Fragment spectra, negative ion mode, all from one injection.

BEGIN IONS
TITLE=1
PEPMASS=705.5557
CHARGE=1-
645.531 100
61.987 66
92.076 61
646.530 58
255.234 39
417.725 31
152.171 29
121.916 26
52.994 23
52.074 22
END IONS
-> Losses from the precursor: C2H4O2 to 645.531. Ranked ion formulas (unconfirmed): C38H78N2O7P- (61% of fragment height). Elutes at 11.8 min. Collision energy 24.

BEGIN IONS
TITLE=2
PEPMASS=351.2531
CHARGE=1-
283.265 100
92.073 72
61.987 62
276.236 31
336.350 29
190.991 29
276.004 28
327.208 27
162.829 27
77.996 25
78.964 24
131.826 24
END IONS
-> Best ion formula, uncertain: C19H36NaO4-. Another ion of the same compound would help confirm this. Some main peaks are unassigned, so the spectrum may be mixed. Elutes at 11.8 min. Collision energy 24.

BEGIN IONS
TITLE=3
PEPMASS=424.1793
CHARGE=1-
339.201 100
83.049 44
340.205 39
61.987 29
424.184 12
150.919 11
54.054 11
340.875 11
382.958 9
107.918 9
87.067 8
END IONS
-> Unassigned. Elutes at 11.9 min. Collision energy 24.

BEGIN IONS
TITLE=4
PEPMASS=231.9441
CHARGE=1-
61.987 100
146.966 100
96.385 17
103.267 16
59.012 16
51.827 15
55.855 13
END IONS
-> Reads as inorganic or metal-containing ion. A better scan would help confirm this. (p = 0.78). Elutes at 11.9 min. Collision energy 24.

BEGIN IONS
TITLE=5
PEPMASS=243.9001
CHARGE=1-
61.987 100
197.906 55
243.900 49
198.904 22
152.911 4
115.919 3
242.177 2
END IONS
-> Reads as inorganic or metal-containing ion. (p = 0.80). Elutes at 11.9 min. Collision energy 24.

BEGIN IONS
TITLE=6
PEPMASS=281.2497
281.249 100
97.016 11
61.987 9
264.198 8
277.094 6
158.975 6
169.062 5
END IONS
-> Best ion formula, uncertain: C18H33O2-. Possibly formed in the source. Elutes at 12.0 min. Collision energy 24.

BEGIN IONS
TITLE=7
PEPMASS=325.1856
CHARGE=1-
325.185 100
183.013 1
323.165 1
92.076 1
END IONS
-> Best ion formula, uncertain: C18H29O3S-. A better scan would help confirm this. Elutes at 12.0 min. Collision energy 24.

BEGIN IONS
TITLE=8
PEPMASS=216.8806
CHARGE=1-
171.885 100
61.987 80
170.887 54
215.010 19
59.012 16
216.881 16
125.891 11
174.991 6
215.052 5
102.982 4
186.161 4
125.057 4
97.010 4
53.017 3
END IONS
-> Reads as inorganic or metal-containing ion. (p = 0.80). Elutes at 12.0 min. Collision energy 24.

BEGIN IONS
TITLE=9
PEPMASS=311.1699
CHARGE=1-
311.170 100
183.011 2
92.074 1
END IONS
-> Likely formula C17H28O3S ([M-H]-, ion C17H27O3S-). A better scan would help confirm this. (p = 0.91). Elutes at 12.0 min. Collision energy 24.
Peak assignments: m/z 311.170 C17H27O3S- (precursor); m/z 183.011 C8H7O3S-

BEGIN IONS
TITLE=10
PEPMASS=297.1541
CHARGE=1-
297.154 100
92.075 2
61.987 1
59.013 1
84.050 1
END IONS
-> The ion is C16H25O3S-. A better scan would help confirm this. Elutes at 12.1 min. Collision energy 24.

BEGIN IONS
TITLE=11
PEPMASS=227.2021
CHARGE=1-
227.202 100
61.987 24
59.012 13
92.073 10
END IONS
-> Best ion formula, uncertain: C14H27O2-. Possibly formed in the source. Elutes at 12.1 min. Collision energy 24.

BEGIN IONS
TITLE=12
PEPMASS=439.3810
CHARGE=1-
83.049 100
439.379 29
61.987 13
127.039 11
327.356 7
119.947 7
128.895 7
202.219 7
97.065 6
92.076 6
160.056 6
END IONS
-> Ranked ion formulas (unconfirmed): C27H51O4- (46% of fragment height). If C27H51O4-: main product ions: 127.039 C6H7O3-, 97.065 C6H9O-, 83.049 C5H7O-. Elutes at 12.1 min. Collision energy 24.

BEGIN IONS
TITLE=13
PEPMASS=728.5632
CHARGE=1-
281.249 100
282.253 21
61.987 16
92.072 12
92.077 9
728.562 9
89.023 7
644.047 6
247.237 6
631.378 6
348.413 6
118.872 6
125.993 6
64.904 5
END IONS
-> The ion is C41H79NO7P-. A better scan would help confirm this. (p = 0.96). Elutes at 12.1 min. Collision energy 24.
Peak assignments: m/z 728.562 C41H79NO7P- (precursor); m/z 281.249 C18H33O2-; m/z 92.072 C3H10NO2-; m/z 89.023 C3H5O3-

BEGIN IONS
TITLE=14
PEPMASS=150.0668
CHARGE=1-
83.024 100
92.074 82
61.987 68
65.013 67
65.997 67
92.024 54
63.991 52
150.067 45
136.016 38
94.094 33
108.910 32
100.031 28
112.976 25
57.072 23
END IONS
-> Unassigned. Elutes at 12.1 min. Collision energy 24.

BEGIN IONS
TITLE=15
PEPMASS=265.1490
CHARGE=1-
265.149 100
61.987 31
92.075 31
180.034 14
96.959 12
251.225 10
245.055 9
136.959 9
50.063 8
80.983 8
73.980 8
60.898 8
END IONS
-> Best ion formula, uncertain: C12H25O4S-. Elutes at 12.1 min. Collision energy 24.

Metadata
Organism: Homo sapiens
Mass spectrometer: Thermo Q Exactive Orbitrap
Preparation in this study: Cells extracted with cold methanol (2e6 cells/mL), 30 min at -20C, clarified by centrifugation. Reversed-phase UPLC HSS T3, Q Exactive Orbitrap, top10 DDA, positive and negative modes; LipidSearch.
Strain: mobilized peripheral blood CD34+ cells
Material: cultured cells
Run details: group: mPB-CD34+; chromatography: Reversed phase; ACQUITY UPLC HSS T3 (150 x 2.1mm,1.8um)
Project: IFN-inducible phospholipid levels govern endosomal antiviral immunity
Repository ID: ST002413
